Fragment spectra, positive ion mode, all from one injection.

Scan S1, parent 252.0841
[73.029: 5 "C3H5O2+", 80.948: 21, 84.960: 8, 90.977: 11, 109.028: 15 "C6H5O2+", 182.997: 8, 185.042: 9 "C6H10NaO5+", 204.062: 6 "C9H11NNaO3+", 222.074: 17 "C9H13NNaO4+", 252.084: 100 "C10H15NNaO5+ (precursor)"]
Annotation: Ion formula C10H15NNaO5+; adduct and structure open. This ion alone may not settle the call. Confidence 0.97. RT = 0.2 min

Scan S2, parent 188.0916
[55.935: 13, 84.045: 13 "C4H6NO+", 84.960: 11, 85.029: 14 "C4H5O2+", 88.022: 12, 114.055: 12 "C5H8NO2+", 116.071: 11 "C5H10NO2+", 160.097: 60 "C7H14NO3+", 170.081: 24 "C8H12NO3+", 188.092: 100 "C8H14NO4+ (precursor)"]
Annotation: Likely formula C8H13NO4 ([M+H]+, ion C8H14NO4+). Confidence 0.73. RT = 0.5 min

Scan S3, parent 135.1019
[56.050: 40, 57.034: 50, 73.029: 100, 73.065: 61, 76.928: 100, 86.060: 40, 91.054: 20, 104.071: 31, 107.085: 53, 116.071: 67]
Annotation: Ion formula C6H15O3+; adduct and structure open. RT = 0.9 min

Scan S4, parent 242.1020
[84.960: 12, 89.060: 15 "C4H9O2+", 111.044: 13 "C6H7O2+", 116.071: 100 "C5H10NO2+", 126.055: 5 "C6H8NO2+", 134.089: 4, 182.997: 17, 196.126: 5, 201.007: 19, 242.102: 42 "C11H16NO5+ (precursor)"]
Annotation: Ion formula probably C11H16NO5+. Confidence 0.69. RT = 1.0 min

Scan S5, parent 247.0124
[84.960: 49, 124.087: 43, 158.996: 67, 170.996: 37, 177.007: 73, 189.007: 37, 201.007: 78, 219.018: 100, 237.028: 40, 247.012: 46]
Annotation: Likely metal adduct ion. Confidence 0.87. RT = 1.6 min

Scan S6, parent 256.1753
[84.960: 12, 87.044: 6 "C4H7O2+", 89.060: 100 "C4H9O2+ from *CCOCCO", 133.086: 57, 176.938: 6, 177.112: 6 "C8H17O4+ from *CCOCCOCCOCCO", 204.934: 8, 232.928: 13, 239.149: 57 "C10H23O6+", 250.939: 8]
Annotation: [M+NH4]+ of C10H22O6, probably pentaethylene glycol, OCCOCCOCCOCCOCCO. Confidence 0.89. RT = 2.3 min.
Ranked candidates for C10H22O6 [M+NH4]+: pentaethylene glycol, OCCOCCOCCOCCOCCO 89%; other 11%

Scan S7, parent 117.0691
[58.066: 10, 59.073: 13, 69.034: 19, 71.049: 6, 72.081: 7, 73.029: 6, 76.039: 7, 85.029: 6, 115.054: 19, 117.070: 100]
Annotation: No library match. No confident formula. Small ions: 115.054 C9H7+. RT = 3.0 min

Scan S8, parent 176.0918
[56.050: 8 "C3H6N+", 57.034: 7 "C3H5O+", 59.050: 8 "C3H7O+", 76.928: 7, 87.044: 64 "C4H7O2+", 104.071: 41 "C4H10NO2+", 128.071: 18 "C6H10NO2+", 148.097: 100 "C6H14NO3+", 158.081: 31 "C7H12NO3+", 176.092: 30 "C7H14NO4+ (precursor)"]
Annotation: Ion formula probably C7H14NO4+. This scan alone may not settle the call. Confidence 0.88. RT = 3.1 min

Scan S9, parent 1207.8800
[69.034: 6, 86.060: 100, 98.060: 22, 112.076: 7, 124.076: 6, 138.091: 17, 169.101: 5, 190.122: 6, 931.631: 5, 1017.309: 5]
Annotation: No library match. No confident formula. Small ions: 169.101 C13H13+, 124.076 C7H10NO+, 86.060 C4H8NO+, 69.034 C4H5O+. RT = 3.3 min

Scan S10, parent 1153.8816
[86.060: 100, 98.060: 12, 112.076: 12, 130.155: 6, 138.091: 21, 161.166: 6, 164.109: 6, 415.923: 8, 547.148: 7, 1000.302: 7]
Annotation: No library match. No confident formula. Small ions: 112.076 C6H10NO+, 86.060 C4H8NO+. RT = 3.5 min

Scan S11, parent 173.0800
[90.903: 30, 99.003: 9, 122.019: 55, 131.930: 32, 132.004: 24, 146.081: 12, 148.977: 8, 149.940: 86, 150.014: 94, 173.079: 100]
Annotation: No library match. No confident formula. RT = 3.6 min

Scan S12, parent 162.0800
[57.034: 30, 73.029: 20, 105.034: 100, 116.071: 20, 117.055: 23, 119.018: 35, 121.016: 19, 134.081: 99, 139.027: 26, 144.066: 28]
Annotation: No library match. No confident formula. RT = 4.5 min

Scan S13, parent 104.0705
[56.050: 65 "C3H6N+", 57.034: 3, 58.066: 3, 59.061: 2, 60.045: 100 "C2H6NO+", 61.040: 63, 62.930: 2, 74.060: 6 "C3H8NO+", 86.060: 2, 104.071: 13 "C4H10NO2+ (precursor)"]
Annotation: Likely formula C4H9NO2 ([M+H]+, ion C4H10NO2+). Confidence 0.78. RT = 6.2 min

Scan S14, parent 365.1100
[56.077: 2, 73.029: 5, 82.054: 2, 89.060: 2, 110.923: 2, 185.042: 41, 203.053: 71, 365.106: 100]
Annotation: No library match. Ranked ion formulas (unconfirmed): C18H16F3N2O3+ (80% of fragment height). Small ions: 73.029 C3H5O2+. RT = 6.4 min

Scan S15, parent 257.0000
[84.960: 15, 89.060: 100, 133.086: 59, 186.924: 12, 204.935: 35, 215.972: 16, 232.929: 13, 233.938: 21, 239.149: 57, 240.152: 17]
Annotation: Likely inorganic or metal-containing ion. Confidence 0.65. RT = 8.6 min

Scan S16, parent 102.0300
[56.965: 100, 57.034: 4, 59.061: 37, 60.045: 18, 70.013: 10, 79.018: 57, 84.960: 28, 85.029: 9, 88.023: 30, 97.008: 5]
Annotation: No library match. No confident formula. Small ions: 85.029 C4H5O2+. RT = 9.0 min

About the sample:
Acquired on: Q Exactive
Preparation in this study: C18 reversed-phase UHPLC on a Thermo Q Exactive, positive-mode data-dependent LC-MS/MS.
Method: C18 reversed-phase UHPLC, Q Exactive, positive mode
Run type: standard
Material: standard mix
Study: EMP 500 Metabolomics
